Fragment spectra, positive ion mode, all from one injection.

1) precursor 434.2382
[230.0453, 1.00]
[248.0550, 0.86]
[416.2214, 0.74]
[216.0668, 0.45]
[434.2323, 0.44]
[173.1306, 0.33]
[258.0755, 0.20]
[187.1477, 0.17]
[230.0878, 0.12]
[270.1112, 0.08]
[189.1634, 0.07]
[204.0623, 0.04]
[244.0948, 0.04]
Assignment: C27H32NO4+; most likely C27H31NO4 as [M+H]+. No structure assigned. (p = 0.86). Elutes at 12.2 min.
Fragment ions: 434.2323 precursor | 416.2214 C27H30NO3+ (H2O lost) | 270.1112 C16H16NO3+ | 258.0755 C14H12NO4+ | 230.0453 C12H8NO4+ | 216.0668 C12H10NO3+ | 189.1634 C14H21+ | 187.1477 C14H19+
Chance of each structure for C27H31NO4 [M+H]+: Ilicicolin H, CC=CC1C(C(=O)c2c(O)ncc(-c3ccc(O)cc3)c2O)C=C(C)C2CCC(C)CC21, p=50% | CC1CCC2C(C=CC(C)C2(C)C=CC(=O)c2c(O)c(-c3ccc(O)cc3)c[nH]c2=O)C1, p=8% | not listed, p=42%

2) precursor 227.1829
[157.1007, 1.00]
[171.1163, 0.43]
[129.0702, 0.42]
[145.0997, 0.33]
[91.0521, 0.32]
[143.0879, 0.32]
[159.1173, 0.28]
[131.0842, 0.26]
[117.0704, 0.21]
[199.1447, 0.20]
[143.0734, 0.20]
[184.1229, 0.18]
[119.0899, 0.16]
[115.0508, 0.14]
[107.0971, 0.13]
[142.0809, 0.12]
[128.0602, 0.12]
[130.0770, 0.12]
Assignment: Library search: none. No formula scored well. Elutes at 12.2 min.

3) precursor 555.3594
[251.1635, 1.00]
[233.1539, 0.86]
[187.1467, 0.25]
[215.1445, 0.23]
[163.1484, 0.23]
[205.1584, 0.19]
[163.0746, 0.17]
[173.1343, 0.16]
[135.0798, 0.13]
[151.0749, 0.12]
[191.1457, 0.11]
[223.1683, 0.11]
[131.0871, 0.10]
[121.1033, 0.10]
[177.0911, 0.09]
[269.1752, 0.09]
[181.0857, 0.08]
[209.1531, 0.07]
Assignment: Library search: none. No formula scored well. Small ions: 163.1484 C12H19+, 131.0871 C10H11+. Elutes at 12.2 min.

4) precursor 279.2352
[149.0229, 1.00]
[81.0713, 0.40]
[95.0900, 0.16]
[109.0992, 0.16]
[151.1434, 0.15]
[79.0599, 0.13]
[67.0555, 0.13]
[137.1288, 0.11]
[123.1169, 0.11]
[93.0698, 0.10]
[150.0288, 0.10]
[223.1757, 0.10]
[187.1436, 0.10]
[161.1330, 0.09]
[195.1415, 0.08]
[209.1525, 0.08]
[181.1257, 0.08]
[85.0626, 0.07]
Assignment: Best ion formula, uncertain: C18H31O2+. Much of the strong signal is not assigned to this ion. Elutes at 12.5 min.

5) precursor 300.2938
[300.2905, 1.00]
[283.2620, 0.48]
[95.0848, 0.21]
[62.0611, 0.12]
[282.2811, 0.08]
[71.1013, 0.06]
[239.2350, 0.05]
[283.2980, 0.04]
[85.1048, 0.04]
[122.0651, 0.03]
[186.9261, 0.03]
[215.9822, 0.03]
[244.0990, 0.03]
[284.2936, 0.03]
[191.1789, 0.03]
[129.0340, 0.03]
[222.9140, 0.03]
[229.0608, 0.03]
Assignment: Tentatively Palmitoylethanolamide, CCCCCCCCCCCCCCCC(=O)NCCO or a related isomer (C18H37NO2, [M+H]+). (p = 0.58). Elutes at 12.6 min.
Fragment ions: 300.2905 precursor | 283.2620 C18H35O2+ (NH3 lost) | 282.2811 C18H36NO+ (H2O lost) | 95.0848 C7H11+ | 62.0611 C2H8NO+
Chance of each structure for C18H37NO2 [M+H]+: Palmitoylethanolamide, CCCCCCCCCCCCCCCC(=O)NCCO, p=38% | not listed, p=62%

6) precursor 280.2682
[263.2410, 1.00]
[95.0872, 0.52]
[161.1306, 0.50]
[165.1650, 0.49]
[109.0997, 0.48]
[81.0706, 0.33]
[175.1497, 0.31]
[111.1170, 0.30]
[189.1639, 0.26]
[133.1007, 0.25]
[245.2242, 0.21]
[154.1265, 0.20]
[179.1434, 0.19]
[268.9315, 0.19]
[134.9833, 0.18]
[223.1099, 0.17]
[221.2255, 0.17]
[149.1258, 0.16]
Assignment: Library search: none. No formula scored well. Precursor loses NH3 to 263.2410. Elutes at 12.7 min.

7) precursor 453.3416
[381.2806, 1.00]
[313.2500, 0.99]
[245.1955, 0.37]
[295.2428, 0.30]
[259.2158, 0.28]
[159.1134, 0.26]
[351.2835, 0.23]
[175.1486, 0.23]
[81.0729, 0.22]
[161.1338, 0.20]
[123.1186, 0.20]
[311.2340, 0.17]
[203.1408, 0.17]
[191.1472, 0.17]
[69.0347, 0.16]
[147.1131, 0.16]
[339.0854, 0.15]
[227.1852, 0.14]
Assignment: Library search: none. No formula scored well. Small ions: 161.1338 C12H17+, 69.0347 C4H5O+. Elutes at 12.8 min.

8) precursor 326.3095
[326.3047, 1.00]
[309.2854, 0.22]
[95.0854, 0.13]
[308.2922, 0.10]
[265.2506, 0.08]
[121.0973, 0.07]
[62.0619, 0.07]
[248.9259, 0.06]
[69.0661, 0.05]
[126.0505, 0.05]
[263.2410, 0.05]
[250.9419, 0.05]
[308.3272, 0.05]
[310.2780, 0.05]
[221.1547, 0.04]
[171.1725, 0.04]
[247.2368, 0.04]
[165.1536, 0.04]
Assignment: Best ion formula, uncertain: C20H40NO2+. A better scan would help confirm this. Elutes at 13.0 min.

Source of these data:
Acquired on: Maxis II HD Bruker q-TOF
Material: NIH natural products library plate 15
Method: filtering window 1 Da
Project: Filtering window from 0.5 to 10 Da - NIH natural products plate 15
Keywords: Spectral libraries, Filtering windows, NIH
Accession: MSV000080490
